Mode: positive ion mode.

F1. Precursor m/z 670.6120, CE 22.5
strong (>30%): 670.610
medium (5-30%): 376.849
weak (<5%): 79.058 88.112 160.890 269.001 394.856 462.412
Composition C42H81NNaO3+; not identified further. Another ion of the same compound would help confirm this. RT 11.4 min.

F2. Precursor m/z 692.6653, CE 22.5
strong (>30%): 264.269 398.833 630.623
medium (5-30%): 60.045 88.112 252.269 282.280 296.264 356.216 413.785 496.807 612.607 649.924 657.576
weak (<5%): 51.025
Small ions: 88.112 C5H14N+, 60.045 C2H6NO+. RT 11.4 min.

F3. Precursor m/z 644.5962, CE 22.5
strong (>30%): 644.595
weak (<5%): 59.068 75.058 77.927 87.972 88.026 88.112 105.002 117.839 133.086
Composition C40H79NNaO3+; not identified further. Another ion of the same compound would help confirm this. RT 11.4 min.

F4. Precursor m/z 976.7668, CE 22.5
strong (>30%): 634.650 [C42H84NO2+] 652.664 [C42H86NO3+]
medium (5-30%): 88.112 [C5H14N+] 420.706 608.787 878.490 931.112
weak (<5%): 78.888 165.165 227.176
Ion C54H106NO13+, likely [M+H]+ of C54H105NO13; structure open. Class: Sphingolipids. Confidence 0.81. RT 11.4 min.
Candidates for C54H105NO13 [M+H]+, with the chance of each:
- CCCCCCCCCCCCCCCCCCCCCCCC(=O)NC(COC1OC(COC2OC(CO)C(O)C(O)C2O)C(O)C(O)C1O)C(O)CCCCCCCCCCCCCCC, p=0.11
- none of these, p=0.89

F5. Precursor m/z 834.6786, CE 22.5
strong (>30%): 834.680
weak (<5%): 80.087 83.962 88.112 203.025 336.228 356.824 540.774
Composition C48H93NNaO8+; not identified further. Another ion of the same compound would help confirm this. RT 11.4 min.

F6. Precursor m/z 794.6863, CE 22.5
strong (>30%): 264.268 [C18H34N+]
medium (5-30%): 88.113 [C5H14N+] 132.138 [C7H18NO+] 282.279 [C18H36NO+] 399.098 614.622 [C42H80NO+] 616.628 632.629 794.682 [precursor]
weak (<5%): 93.994 555.116
Ion C48H92NO7+, likely [M+H-H2O]+ of C48H93NO8; structure open. Confidence 0.84. RT 11.4 min.

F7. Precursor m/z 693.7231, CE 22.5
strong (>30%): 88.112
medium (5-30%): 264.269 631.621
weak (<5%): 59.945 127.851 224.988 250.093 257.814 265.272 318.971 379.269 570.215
Candidate ion formulas, none certain: C45H93N2O2+ (44% of fragment height). Small ions: 88.112 C5H14N+. RT 11.4 min.

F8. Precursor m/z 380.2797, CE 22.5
strong (>30%): 102.128 [C6H16N+]
medium (5-30%): 91.233
Composition C22H38NO4+; not identified further. Confidence 0.93. RT 11.5 min.

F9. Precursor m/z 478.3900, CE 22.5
strong (>30%): 88.112 [C5H14N+]
weak (<5%): 91.237 102.128
Composition C29H52NO4+; not identified further. Confidence 0.97. RT 11.5 min.

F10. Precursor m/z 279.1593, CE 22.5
strong (>30%): 149.023 [C8H5O3+]
weak (<5%): 57.070 205.086
Ion C16H23O4+, likely [M+H]+ of C16H22O4; structure open. Class: Benzene and substituted derivatives. Confidence 0.74. RT 11.5 min.
Candidates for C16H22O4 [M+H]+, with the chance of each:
- Dibutyl phthalate, CCCCOC(=O)c1ccccc1C(=O)OCCCC, p=0.44
- Diisobutyl phthalate, CC(C)COC(=O)c1ccccc1C(=O)OCC(C)C, p=0.07
- Butyl isobutyl phthalate, CCCCOC(=O)c1ccccc1C(=O)OCC(C)C, p=0.06
- Octyl hydrogen phthalate, CCCCCCCCOC(=O)c1ccccc1C(=O)O, p=0.05
- none of these, p=0.38

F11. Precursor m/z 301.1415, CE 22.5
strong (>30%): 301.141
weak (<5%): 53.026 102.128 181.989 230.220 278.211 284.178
Composition C16H22NaO4+; not identified further. Another ion of the same compound would help confirm this. RT 11.6 min.

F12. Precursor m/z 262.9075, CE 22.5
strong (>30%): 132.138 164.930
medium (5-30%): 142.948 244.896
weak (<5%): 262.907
Reads as inorganic or metal-containing ion. Confidence 0.80. RT 11.6 min.

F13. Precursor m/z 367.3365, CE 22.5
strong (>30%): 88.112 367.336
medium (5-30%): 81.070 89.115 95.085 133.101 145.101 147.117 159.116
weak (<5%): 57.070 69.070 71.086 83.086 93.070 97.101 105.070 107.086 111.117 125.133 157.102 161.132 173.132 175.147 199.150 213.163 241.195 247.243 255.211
Small ions: 159.116 C12H15+, 147.117 C11H15+, 145.101 C11H13+, 133.101 C10H13+, 95.085 C7H11+, 88.112 C5H14N+, 81.070 C6H9+. RT 11.6 min.

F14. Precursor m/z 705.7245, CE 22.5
strong (>30%): 705.721 [precursor]
medium (5-30%): 184.134 [C10H18NO2+] 270.315 [C18H40N+] 435.428 [C28H55N2O+] 436.412
weak (<5%): 75.065 85.101 [C6H13+] 87.100 311.668 341.047 391.702 555.839 635.508
Tentative composition C46H93N2O2+. This scan alone may not settle the call. Confidence 0.72. RT 11.6 min.
Candidates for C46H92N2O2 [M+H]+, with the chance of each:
- N,N'-dioctadecyldecanediamide, CCCCCCCCCCCCCCCCCCNC(=O)CCCCCCCCC(=O)NCCCCCCCCCCCCCCCCCC, p=0.31
- none of these, p=0.69

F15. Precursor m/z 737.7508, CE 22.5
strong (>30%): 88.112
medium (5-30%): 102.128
Candidate ion formulas, none certain: C47H97N2O3+ (59% of fragment height). Top candidate: [M+H]+ of C47H96N2O3. If C47H97N2O3+: assigned ions: 102.128 C6H16N+, 88.112 C5H14N+. RT 11.6 min.

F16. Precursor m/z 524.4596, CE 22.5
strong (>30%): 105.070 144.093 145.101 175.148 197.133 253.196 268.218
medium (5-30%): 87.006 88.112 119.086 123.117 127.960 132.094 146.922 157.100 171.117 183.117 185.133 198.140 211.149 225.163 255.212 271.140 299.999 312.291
Small ions: 171.117 C13H15+, 157.100 C12H13+, 145.101 C11H13+, 123.117 C9H15+, 119.086 C9H11+, 105.070 C8H9+, 88.112 C5H14N+. RT 11.7 min.

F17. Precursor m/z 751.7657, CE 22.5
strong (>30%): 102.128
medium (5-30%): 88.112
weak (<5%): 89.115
Candidate ion formulas, none certain: C48H99N2O3+ (79% of fragment height). Top candidate: [M+H]+ of C48H98N2O3. If C48H99N2O3+: fragments: 102.128 C6H16N+, 88.112 C5H14N+. RT 11.7 min.

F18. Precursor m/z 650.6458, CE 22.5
strong (>30%): 632.634 [C42H82NO2+]
medium (5-30%): 266.284 [C18H36N+] 284.295 [C18H38NO+] 302.305 [C18H40NO2+] 650.644 [precursor]
weak (<5%): 60.045 366.373 614.622 [C42H80NO+]
A weak lead: Cer 42:1;O2, C42H83NO3, [M+H]+. Confidence 0.67. RT 11.7 min.

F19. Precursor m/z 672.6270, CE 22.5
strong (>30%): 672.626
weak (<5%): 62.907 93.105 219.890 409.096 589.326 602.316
Composition C42H83NNaO3+; not identified further. Another ion of the same compound would help confirm this. RT 11.7 min.

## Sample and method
Species: Homo sapiens
MS platform: Thermo Q Exactive Orbitrap
This injection: method: Reversed phase; Acquity CSH C18 (100 x 2.1mm, 1.7um); strain: HepG2; material: HepG2 cells; treatment: desaturase inhibitor; time: 24 h
Dataset: Monophasic lipidomics extraction in cancer cell line
